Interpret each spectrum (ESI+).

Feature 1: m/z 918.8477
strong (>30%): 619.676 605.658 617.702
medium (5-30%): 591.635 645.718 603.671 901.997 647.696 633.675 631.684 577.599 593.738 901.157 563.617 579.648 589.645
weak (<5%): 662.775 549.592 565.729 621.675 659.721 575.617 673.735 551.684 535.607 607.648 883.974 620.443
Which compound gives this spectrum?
Ion formula probably C58H112NO6+. RT = 29.2 min

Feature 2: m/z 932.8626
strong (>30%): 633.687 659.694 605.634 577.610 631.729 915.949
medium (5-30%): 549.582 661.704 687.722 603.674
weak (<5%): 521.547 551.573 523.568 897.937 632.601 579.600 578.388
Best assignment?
Ion formula probably C59H114NO6+. RT = 29.4 min

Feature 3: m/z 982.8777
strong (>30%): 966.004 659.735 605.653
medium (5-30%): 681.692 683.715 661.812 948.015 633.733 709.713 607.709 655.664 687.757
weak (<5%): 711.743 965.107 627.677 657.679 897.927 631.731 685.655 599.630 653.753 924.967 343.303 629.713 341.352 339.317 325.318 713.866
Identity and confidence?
Ion formula probably C63H116NO6+. RT = 29.3 min

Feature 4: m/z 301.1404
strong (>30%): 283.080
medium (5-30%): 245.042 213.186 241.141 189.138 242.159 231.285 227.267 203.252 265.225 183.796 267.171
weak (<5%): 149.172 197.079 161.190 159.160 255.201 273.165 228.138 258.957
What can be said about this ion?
Ion formula probably C16H22NaO4+. This scan alone may not settle the call. Much of the strong signal is not assigned to this ion. RT = 29.6 min

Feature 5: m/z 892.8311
strong (>30%): 591.607 [C40H79O2+] 593.576 619.616 605.610 577.578 579.559
medium (5-30%): 875.828 565.566 607.669 563.551 551.539 [C36H71O3+] 621.592 633.605
weak (<5%): 892.819 549.531 537.603 647.648 592.324 523.508 594.272 606.420
What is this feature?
Ion formula probably C56H110NO6+. This scan alone may not settle the call. Estimated probability 0.71. RT = 29.1 min

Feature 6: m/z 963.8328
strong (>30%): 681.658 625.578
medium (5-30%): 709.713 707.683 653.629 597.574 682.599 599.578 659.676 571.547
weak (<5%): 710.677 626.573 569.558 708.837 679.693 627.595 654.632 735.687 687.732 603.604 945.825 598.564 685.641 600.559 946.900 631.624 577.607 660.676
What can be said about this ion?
Ion formula probably C61H112NaO6+. This scan alone may not settle the call. RT = 29.4 min

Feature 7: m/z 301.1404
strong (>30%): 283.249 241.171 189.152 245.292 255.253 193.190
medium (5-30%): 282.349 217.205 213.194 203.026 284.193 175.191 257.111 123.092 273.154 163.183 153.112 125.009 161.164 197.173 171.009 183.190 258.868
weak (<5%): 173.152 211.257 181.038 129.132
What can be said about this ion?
Ion formula probably C16H22NaO4+. This scan alone may not settle the call. Much of the strong signal is not assigned to this ion. RT = 29.3 min

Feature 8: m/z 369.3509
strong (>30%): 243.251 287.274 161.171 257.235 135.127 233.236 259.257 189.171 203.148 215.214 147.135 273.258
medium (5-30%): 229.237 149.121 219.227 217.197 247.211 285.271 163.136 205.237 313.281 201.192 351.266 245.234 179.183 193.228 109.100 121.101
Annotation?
Ion formula probably C27H45+. This scan alone may not settle the call. Much of the strong signal is not assigned to this ion. RT = 29.2 min

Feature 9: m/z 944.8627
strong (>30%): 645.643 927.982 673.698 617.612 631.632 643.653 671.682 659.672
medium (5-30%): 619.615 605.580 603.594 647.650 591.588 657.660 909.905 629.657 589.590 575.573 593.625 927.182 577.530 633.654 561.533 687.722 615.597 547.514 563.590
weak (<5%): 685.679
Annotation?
Composition C60H114NO6+; not identified further. RT = 29.2 min

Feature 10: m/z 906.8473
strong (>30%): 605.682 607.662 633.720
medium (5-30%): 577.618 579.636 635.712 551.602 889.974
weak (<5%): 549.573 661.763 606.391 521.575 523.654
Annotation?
Ion formula probably C57H112NO6+. Estimated probability 0.76. RT = 29.6 min

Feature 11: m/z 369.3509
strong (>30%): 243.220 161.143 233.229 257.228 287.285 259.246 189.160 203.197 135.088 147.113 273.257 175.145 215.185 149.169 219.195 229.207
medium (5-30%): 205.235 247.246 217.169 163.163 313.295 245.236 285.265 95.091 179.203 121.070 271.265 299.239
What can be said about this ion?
Ion formula probably C27H45+. This scan alone may not settle the call. Much of the strong signal is not assigned to this ion. RT = 29.3 min

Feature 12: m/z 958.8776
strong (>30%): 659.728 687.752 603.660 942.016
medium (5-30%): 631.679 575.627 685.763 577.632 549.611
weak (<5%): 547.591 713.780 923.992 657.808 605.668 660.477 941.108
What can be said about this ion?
Composition C61H116NO6+; not identified further. This scan alone may not settle the call. RT = 29.3 min

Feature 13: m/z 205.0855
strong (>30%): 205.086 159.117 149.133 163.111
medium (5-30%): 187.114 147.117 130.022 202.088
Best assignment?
Ion formula probably C12H13O3+. This scan alone may not settle the call. RT = 29.5 min

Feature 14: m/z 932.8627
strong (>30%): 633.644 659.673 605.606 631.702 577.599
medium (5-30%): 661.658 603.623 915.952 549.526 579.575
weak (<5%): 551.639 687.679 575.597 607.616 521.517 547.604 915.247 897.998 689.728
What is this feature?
Ion formula probably C59H114NO6+. RT = 29.5 min

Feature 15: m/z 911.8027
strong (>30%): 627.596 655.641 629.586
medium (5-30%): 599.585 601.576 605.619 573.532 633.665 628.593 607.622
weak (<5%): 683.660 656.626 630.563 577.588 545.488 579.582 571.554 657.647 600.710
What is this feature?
Ion formula probably C57H108NaO6+. This scan alone may not settle the call. RT = 29.5 min

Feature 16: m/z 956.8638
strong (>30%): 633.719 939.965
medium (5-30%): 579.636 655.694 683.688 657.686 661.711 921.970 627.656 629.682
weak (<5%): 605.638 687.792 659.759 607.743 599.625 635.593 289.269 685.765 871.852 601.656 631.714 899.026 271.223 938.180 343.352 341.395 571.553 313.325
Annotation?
Ion formula probably C61H114NO6+. RT = 29.3 min

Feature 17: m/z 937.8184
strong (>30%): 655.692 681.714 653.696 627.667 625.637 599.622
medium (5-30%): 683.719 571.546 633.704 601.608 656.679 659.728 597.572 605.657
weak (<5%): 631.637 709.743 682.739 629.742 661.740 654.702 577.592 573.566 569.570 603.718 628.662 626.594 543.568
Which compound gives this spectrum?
Composition C59H110NaO6+; not identified further. This scan alone may not settle the call. RT = 29.5 min

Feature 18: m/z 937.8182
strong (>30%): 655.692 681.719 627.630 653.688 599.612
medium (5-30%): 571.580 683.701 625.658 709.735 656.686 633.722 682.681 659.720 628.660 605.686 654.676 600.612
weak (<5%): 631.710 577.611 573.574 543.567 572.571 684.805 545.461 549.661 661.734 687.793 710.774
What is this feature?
Composition C59H110NaO6+; not identified further. This scan alone may not settle the call. RT = 29.4 min

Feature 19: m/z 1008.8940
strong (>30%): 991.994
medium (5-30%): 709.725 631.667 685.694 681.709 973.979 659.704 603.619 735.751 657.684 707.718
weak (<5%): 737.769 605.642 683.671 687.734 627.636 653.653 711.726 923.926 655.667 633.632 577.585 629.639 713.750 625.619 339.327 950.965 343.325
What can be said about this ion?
Ion formula probably C65H118NO6+. Much of the strong signal is not assigned to this ion. RT = 29.2 min

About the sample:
Organism: Homo sapiens
MS platform: LTQ Orbitrap Velos
Sample: method: lipidomics LC-MS/MS positive mode, LTQ Orbitrap Velos; material: hepatocarcinoma cell line cells; treatment: mock infection (no virus); extract: chloroform/methanol lipid phase (MPLEx); time: 48 h
Dataset: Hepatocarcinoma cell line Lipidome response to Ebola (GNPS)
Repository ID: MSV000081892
